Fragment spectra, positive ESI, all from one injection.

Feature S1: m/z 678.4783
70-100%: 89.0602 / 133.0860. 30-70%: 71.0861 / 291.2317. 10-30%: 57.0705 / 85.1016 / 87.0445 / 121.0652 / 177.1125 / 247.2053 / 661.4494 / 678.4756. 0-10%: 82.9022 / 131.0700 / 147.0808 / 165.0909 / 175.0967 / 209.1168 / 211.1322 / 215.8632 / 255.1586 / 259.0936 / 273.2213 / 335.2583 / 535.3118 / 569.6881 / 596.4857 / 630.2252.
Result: Tentatively CC(C)CCCCCCc1ccc(OCCOCCOCCOCCOCCOCCOCCOCCOCCOCCO)cc1 or a related isomer (C35H64O11, [M+NH4]+). Class: Phenol ethers. Observed at 15.8 min.
Structure candidates for C35H64O11 [M+NH4]+, most likely first: CCCCCCCCCc1ccc(OCCOCCOCCOCCOCCOCCOCCOCCOCCOCCO)cc1, p=0.29 | CCCCCCC(C)(C)c1ccc(OCCOCCOCCOCCOCCOCCOCCOCCOCCOCCO)cc1, p=0.14 | CC(C)C(C)CC(C)(C)c1ccc(OCCOCCOCCOCCOCCOCCOCCOCCOCCOCCO)cc1, p=0.06 | CC(C)CCCCCCc1ccc(OCCOCCOCCOCCOCCOCCOCCOCCOCCOCCO)cc1, p=0.03 | other, p=0.48
Peak formulas, by exact mass: m/z 678.4756 precursor | m/z 535.3118 C26H47O11+ | m/z 335.2583 C21H35O3+ | m/z 291.2317 C19H31O2+ | m/z 273.2213 C19H29O+ | m/z 177.1125 C8H17O4+ | m/z 175.0967 C8H15O4+ | m/z 165.0909 C10H13O2+ | m/z 147.0808 C10H11O+ | m/z 133.0860 C6H13O3+ | m/z 131.0700 C6H11O3+ | m/z 121.0652 C8H9O+ | m/z 89.0602 C4H9O2+ | m/z 87.0445 C4H7O2+ | m/z 85.1016 C6H13+ | m/z 71.0861 C5H11+ | m/z 57.0705 C4H9+

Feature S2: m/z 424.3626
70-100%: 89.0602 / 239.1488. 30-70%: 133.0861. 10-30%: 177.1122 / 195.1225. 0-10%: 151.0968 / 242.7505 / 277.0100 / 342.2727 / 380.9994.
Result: Likely Laureth-5, CCCCCCCCCCCCOCCOCCOCCOCCOCCO or a close isomer (C22H46O6, [M+NH4]+). Class: Organooxygen compounds. Observed at 15.8 min.
Structure candidates for C22H46O6 [M+NH4]+, most likely first: Laureth-5, CCCCCCCCCCCCOCCOCCOCCOCCOCCO, p=0.48 | CCCCCCCCCCC(C)OCCOCCOCCOCCOCCO, p=0.17 | CCCCCCCCCC(CC)OCCOCCOCCOCCOCCO, p=0.09 | CCCCCCCC(CCCC)OCCOCCOCCOCCOCCO, p=0.04 | other, p=0.22
Peak formulas, by exact mass: m/z 239.1488 C10H23O6+ | m/z 195.1225 C8H19O5+ | m/z 151.0968 C6H15O4+

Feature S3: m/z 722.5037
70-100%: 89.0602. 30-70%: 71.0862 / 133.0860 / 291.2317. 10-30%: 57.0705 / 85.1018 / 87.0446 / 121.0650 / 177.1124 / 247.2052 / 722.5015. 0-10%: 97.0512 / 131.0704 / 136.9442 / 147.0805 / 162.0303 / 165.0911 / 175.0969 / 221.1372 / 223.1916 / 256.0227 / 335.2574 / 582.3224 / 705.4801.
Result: Tentatively CCCCCCCCCc1ccc(OCCOCCOCCOCCOCCOCCOCCOCCOCCOCCOCCO)cc1 or a related isomer (C37H68O12, [M+NH4]+). Class: Phenol ethers. Observed at 15.8 min.
Structure candidates for C37H68O12 [M+NH4]+, most likely first: CCCCCCCCCc1ccc(OCCOCCOCCOCCOCCOCCOCCOCCOCCOCCOCCO)cc1, p=0.37 | CCCCCCC(C)(C)c1ccc(OCCOCCOCCOCCOCCOCCOCCOCCOCCOCCOCCO)cc1, p=0.11 | CCC(C)CCC(CC)c1ccc(OCCOCCOCCOCCOCCOCCOCCOCCOCCOCCOCCO)cc1, p=0.06 | other, p=0.46
Peak formulas, by exact mass: m/z 722.5015 precursor | m/z 705.4801 C37H69O12+ | m/z 291.2317 C19H31O2+ | m/z 177.1124 C8H17O4+ | m/z 175.0969 C8H15O4+ | m/z 165.0911 C10H13O2+ | m/z 147.0805 C10H11O+ | m/z 133.0860 C6H13O3+ | m/z 131.0704 C6H11O3+ | m/z 121.0650 C8H9O+ | m/z 89.0602 C4H9O2+ | m/z 87.0446 C4H7O2+ | m/z 85.1018 C6H13+ | m/z 71.0862 C5H11+ | m/z 57.0705 C4H9+

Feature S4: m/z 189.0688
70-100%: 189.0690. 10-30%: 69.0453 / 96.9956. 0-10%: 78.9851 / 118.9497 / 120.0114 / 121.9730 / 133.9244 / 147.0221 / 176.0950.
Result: Losses from the precursor: C3H6 to 147.0221. Fragments with one fitting formula: 69.0453 C3H5N2+. Formula: undetermined. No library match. Observed at 15.8 min.

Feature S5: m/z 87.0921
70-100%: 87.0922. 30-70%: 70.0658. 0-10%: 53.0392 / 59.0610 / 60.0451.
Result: Tentatively Piperazine, C1CNCCN1 (C4H10N2, [M+H]+). Observed at 15.9 min.
Structure candidates for C4H10N2 [M+H]+, most likely first: Piperazine, C1CNCCN1, p=0.69 | pyrrolidin-3-amine, NC1CCNC1, p=0.04 | other, p=0.27
Peak formulas, by exact mass: m/z 87.0922 precursor | m/z 70.0658 C4H8N+ | m/z 59.0610 C2H7N2+

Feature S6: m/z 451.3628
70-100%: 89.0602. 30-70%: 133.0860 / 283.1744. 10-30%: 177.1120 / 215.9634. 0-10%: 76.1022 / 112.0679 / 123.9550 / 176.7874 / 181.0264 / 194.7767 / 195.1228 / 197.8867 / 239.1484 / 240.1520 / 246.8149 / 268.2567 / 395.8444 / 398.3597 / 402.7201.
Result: Ion formula probably C24H51O7+. Another ion of the same compound would help confirm this. Observed at 15.9 min.
Peak formulas, by exact mass: m/z 195.1228 C8H19O5+

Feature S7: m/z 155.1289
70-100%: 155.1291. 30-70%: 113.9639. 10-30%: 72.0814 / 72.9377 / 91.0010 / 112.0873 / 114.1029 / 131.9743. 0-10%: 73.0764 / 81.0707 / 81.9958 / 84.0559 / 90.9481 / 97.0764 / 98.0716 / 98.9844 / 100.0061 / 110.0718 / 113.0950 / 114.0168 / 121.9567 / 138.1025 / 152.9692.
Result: Ion formula C7H15N4+; adduct and structure open. This scan alone may not settle the call. Observed at 15.9 min.

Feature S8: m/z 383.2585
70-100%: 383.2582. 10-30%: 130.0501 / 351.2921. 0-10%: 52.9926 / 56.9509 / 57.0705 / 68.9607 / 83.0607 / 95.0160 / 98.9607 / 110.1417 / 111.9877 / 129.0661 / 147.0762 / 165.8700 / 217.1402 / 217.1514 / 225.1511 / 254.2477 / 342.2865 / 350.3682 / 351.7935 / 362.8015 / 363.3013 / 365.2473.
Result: Fragments with one fitting formula: 147.0762 C5H11N2O3+, 130.0501 C5H8NO3+, 129.0661 C5H9N2O2+, 83.0607 C4H7N2+, 57.0705 C4H9+. Formula: undetermined. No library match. Observed at 15.9 min.

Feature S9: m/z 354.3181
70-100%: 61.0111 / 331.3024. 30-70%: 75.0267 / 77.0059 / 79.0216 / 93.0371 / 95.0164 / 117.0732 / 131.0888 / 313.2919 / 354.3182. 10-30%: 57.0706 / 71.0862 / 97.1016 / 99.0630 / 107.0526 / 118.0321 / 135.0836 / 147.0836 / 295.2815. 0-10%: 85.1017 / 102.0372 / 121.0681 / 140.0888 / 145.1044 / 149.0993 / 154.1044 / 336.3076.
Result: Fragments with one fitting formula: 97.1016 C7H13+, 85.1017 C6H13+, 71.0862 C5H11+, 57.0706 C4H9+. Formula: undetermined. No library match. Observed at 15.9 min.

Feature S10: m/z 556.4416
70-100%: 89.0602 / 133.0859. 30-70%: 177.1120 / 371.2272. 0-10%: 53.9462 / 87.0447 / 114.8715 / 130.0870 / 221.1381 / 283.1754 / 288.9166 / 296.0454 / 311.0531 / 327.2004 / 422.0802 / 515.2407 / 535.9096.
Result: Likely Octaethylene glycol monododecyl ether, CCCCCCCCCCCCOCCOCCOCCOCCOCCOCCOCCOCCO or a close isomer (C28H58O9, [M+NH4]+). Class: Organooxygen compounds. Observed at 15.9 min.
Structure candidates for C28H58O9 [M+NH4]+, most likely first: Octaethylene glycol monododecyl ether, CCCCCCCCCCCCOCCOCCOCCOCCOCCOCCOCCOCCO, p=0.74 | other, p=0.26
Peak formulas, by exact mass: m/z 371.2272 C16H35O9+ | m/z 221.1381 C10H21O5+ | m/z 177.1120 C8H17O4+ | m/z 133.0859 C6H13O3+ | m/z 89.0602 C4H9O2+

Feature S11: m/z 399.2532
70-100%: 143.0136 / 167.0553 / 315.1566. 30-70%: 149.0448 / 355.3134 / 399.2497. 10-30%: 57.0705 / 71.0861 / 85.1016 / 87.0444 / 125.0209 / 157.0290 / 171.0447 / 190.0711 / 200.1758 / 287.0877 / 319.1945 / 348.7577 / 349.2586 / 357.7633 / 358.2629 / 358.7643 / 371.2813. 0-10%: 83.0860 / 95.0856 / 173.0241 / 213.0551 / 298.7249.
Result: Fragments with one fitting formula: 95.0856 C7H11+, 87.0444 C4H7O2+, 85.1016 C6H13+, 83.0860 C6H11+, 71.0861 C5H11+, 57.0705 C4H9+. Formula: undetermined. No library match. Observed at 15.9 min.

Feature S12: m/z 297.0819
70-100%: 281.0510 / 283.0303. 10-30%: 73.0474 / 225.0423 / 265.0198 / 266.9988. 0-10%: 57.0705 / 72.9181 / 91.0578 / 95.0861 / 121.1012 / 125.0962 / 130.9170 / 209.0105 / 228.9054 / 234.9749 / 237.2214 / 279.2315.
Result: Reads as iron adduct ion (FeC10H25O4S+). Observed at 15.9 min.

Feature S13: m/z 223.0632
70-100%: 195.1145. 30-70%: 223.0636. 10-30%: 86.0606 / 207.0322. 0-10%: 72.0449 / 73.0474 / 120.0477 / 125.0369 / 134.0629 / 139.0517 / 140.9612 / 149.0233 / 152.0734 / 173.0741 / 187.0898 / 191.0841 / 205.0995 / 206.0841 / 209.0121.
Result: Formula: undetermined. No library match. Observed at 15.9 min.

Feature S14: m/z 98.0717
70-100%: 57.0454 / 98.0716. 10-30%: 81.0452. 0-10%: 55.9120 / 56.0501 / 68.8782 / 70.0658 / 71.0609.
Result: Losses from the precursor: NH3 to 81.0452. Ranked ion formulas (unconfirmed): C4H8N3+ (score 0.86, explains 85%). If right, neutral C4H7N3, [M+H]+. Under C4H8N3+: fragments: 81.0452 C4H5N2+, 71.0609 C3H7N2+, 57.0454 C2H5N2+, 56.0501 C3H6N+. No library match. Observed at 15.9 min.

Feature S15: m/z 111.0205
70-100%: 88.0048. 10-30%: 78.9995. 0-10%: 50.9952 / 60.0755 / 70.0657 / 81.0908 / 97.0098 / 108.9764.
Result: Ion formula C2H8O3P+; adduct and structure open. This scan alone may not settle the call. Some main peaks are unassigned, so the spectrum may be mixed. Observed at 15.9 min.

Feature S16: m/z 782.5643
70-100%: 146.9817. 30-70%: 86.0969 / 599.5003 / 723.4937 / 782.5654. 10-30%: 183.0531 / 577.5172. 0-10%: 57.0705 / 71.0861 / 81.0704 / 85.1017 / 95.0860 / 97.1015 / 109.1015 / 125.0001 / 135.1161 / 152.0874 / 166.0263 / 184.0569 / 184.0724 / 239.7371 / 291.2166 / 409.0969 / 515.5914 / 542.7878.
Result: Likely the lipid PC 34:1 (C42H82NO8P, [M+Na]+). Observed at 16.0 min.
Peak formulas, by exact mass: m/z 782.5654 precursor | m/z 723.4937 C39H73NaO8P+ | m/z 599.5003 C37H68NaO4+ | m/z 577.5172 C35H70NaO4+ | m/z 183.0531 C8H9NO4+• | m/z 146.9817 C2H5NaO4P+ | m/z 109.1015 C8H13+ | m/z 97.1015 C7H13+ | m/z 95.0860 C7H11+ | m/z 86.0969 C5H12N+ | m/z 85.1017 C6H13+ | m/z 81.0704 C6H9+ | m/z 71.0861 C5H11+ | m/z 57.0705 C4H9+

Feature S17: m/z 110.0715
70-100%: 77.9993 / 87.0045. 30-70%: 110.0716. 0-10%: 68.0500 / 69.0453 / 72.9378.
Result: Ion formula C5H8N3+; adduct and structure open. This scan alone may not settle the call. Some main peaks are unassigned, so the spectrum may be mixed. Observed at 16.0 min.

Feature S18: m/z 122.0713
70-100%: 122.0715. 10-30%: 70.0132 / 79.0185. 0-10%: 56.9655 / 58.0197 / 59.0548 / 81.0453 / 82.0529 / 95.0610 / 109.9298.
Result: Ion formula C6H8N3+; adduct and structure open. This scan alone may not settle the call. Observed at 16.0 min.

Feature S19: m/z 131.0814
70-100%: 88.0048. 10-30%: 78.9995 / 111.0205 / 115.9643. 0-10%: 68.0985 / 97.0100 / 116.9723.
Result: Ion formula probably C5H11N2O2+. Another ion of the same compound would help confirm this. Some main peaks are unassigned, so the spectrum may be mixed. Observed at 16.0 min.

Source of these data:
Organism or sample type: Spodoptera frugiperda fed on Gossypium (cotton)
Acquired on: Q Exactive
Preparation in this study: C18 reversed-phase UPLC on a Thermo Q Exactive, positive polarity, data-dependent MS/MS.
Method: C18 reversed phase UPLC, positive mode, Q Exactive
Material: larval faeces
Project: Massive Cotton pos gutcontent faeces
